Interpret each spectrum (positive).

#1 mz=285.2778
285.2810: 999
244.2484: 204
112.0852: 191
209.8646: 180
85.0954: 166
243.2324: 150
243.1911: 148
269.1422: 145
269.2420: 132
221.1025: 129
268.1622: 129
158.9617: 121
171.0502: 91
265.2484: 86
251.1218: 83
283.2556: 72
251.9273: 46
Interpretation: Best ion formula, uncertain: C18H37O2+. This scan alone may not settle the call. Some main peaks are unassigned, so the spectrum may be mixed. Eluted at 1.6 min.

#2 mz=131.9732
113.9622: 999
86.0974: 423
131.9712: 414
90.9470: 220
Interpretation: Reads as inorganic or metal-containing ion. (p = 0.80). Eluted at 1.6 min.

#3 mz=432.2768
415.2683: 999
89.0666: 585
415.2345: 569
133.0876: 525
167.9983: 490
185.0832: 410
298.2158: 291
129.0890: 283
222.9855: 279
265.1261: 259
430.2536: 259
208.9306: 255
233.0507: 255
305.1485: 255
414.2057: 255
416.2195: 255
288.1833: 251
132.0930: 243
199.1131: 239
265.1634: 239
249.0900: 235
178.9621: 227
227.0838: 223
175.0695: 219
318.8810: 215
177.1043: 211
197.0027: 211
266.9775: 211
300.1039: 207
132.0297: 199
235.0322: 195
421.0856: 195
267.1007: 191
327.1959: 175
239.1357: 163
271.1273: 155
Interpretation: Best ion formula, uncertain: C18H42NO10+. This scan alone may not settle the call. Some main peaks are unassigned, so the spectrum may be mixed. Eluted at 2.2 min.

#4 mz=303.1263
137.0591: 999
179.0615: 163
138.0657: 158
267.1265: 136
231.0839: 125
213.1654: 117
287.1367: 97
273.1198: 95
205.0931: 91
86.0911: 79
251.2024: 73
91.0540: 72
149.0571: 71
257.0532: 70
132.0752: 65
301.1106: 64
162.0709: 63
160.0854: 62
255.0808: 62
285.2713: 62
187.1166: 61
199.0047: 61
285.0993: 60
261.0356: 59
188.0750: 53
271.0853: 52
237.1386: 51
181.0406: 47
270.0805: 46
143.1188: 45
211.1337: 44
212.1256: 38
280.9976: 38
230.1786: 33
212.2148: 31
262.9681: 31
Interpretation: Low-mass fragments fit 91.0540 C7H7+. Candidate ion formulas, none certain: C15H19N4OS+ 0.24. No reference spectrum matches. Eluted at 2.2 min.

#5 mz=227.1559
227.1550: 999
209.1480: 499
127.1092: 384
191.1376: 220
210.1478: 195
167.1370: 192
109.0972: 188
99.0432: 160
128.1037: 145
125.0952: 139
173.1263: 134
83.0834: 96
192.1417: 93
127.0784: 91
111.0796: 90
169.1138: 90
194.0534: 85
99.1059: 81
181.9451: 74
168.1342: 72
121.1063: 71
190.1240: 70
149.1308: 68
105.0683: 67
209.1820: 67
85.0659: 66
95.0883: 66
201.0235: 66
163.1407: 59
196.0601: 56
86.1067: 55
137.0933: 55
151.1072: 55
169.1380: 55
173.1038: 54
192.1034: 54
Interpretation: Losses from the precursor: CH2O2 + H2O to 163.1407. No formula scored well. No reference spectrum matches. Eluted at 3.0 min.

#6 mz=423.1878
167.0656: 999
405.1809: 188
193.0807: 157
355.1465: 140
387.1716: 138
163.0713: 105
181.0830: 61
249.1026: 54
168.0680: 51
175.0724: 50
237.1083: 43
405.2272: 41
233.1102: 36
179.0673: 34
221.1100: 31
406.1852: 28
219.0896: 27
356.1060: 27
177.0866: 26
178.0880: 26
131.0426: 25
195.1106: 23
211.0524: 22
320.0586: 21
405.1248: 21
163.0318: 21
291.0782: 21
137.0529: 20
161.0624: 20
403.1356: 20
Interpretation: Candidate ion formulas, none certain: C24H27N2O5+ 0.15. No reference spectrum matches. Eluted at 3.0 min.

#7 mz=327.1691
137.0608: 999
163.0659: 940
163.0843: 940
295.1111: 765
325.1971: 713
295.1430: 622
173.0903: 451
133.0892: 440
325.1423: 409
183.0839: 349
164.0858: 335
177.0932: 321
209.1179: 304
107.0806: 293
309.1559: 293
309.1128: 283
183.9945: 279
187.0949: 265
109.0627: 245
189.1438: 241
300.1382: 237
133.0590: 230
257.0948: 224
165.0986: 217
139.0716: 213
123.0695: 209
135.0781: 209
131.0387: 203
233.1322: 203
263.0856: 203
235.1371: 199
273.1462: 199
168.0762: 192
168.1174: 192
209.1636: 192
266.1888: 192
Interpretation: Best ion formula, uncertain: C19H23N2O3+. Some main peaks are unassigned, so the spectrum may be mixed. Eluted at 3.0 min.

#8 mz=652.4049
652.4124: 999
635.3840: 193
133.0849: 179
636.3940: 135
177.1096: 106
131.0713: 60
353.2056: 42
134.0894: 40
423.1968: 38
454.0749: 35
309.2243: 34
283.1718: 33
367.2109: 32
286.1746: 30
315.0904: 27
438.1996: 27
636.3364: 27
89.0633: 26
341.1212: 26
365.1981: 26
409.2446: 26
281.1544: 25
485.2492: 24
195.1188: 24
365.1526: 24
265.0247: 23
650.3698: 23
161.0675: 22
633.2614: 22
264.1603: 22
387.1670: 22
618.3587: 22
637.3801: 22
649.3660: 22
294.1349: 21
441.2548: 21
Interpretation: The ion is C28H62NO15+. This scan alone may not settle the call. Eluted at 3.0 min.

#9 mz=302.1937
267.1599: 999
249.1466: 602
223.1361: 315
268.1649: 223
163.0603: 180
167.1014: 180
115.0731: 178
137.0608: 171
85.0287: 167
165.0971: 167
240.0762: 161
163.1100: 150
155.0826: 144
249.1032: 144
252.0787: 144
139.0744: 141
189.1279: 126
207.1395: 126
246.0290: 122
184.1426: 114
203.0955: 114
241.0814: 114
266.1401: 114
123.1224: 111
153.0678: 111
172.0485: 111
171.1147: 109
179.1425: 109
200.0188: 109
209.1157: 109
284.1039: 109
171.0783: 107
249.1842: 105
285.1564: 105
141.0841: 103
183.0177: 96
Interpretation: Best ion formula, uncertain: C15H28NO5+. This scan alone may not settle the call. Eluted at 3.2 min.

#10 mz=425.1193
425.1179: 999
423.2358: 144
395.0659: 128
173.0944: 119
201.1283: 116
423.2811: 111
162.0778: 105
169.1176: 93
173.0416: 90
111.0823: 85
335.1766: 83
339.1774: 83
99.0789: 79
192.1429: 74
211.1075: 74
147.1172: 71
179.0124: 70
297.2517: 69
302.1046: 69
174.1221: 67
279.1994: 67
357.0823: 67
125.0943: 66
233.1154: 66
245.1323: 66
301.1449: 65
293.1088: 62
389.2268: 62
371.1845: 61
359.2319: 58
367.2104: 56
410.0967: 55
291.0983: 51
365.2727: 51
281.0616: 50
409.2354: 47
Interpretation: Best ion formula, uncertain: C21H22NaO8+. This scan alone may not settle the call. Eluted at 4.7 min.

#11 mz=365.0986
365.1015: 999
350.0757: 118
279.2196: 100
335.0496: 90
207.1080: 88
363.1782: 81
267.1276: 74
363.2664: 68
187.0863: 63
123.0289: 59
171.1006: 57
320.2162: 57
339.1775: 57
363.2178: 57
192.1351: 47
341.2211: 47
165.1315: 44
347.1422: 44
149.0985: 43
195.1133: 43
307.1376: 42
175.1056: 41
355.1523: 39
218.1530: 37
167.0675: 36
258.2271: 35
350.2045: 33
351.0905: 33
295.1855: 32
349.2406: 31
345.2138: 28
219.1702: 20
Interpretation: Best ion formula, uncertain: C19H18NaO6+. Eluted at 4.8 min.

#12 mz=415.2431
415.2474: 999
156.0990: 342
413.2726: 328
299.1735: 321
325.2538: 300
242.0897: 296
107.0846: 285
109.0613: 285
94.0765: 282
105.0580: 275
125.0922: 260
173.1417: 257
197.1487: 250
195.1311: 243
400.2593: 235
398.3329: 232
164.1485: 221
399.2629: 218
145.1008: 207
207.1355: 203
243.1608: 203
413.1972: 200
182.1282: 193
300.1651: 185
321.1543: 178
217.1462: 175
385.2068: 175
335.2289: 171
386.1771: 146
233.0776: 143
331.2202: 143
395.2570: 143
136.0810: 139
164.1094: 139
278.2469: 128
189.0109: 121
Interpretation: Best ion formula, uncertain: C23H36NaO5+. Another ion of the same compound would help confirm this. Some main peaks are unassigned, so the spectrum may be mixed. Eluted at 5.1 min.

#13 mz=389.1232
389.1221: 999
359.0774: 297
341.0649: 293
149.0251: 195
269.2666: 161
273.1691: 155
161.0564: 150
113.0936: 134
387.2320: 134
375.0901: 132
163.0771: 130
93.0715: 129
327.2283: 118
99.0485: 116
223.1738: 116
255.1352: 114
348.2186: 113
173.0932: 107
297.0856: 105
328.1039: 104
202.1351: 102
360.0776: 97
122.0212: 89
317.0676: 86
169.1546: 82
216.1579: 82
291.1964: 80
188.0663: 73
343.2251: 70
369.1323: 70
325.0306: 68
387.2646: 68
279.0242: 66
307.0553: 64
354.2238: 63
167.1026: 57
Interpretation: The ion is C20H21O8+. This scan alone may not settle the call. Some main peaks are unassigned, so the spectrum may be mixed. Eluted at 5.2 min.

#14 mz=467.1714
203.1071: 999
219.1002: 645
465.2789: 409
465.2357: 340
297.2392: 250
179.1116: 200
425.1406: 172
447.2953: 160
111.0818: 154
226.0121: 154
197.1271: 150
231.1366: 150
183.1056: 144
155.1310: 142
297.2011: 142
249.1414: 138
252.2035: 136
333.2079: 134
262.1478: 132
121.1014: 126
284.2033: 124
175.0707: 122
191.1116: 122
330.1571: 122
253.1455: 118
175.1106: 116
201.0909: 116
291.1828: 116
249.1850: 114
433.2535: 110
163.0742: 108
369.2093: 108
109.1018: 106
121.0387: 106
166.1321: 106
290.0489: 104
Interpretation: Low-mass fragments fit 121.1014 C9H13+, 109.1018 C8H13+. No formula scored well. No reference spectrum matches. Eluted at 5.4 min.

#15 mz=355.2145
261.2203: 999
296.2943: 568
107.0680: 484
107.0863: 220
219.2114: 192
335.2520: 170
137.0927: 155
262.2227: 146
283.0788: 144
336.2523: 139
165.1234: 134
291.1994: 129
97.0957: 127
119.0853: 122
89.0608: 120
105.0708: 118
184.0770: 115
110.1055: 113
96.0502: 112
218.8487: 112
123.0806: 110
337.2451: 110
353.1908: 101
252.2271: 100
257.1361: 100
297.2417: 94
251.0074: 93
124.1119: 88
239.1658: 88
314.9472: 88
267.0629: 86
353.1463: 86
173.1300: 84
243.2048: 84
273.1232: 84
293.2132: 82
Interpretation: Best ion formula, uncertain: C16H35O6S+. This scan alone may not settle the call. Some main peaks are unassigned, so the spectrum may be mixed. Eluted at 6.0 min.

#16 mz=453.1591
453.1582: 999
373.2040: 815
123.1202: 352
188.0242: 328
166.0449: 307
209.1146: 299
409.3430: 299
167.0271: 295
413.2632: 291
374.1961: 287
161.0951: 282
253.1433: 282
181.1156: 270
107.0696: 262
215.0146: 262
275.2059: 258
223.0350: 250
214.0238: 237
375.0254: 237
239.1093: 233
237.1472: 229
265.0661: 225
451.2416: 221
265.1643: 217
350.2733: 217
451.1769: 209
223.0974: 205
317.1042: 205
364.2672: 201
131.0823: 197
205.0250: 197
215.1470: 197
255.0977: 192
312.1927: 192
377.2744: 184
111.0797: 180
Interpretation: Losses from the precursor: SO3 to 373.2040. Low-mass fragments fit 107.0696 C4H11O3+. No formula scored well. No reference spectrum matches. Eluted at 6.1 min.

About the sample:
Sample origin: Homo sapiens
Mass spectrometer: maXis
Preparation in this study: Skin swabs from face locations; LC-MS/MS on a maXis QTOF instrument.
Time: end of washout, week 4
Material: facial skin swab
Treatment: no cleanser (washout, water only)
Project: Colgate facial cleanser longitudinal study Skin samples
Keywords: Facial cleanser, skin, temporal
MassIVE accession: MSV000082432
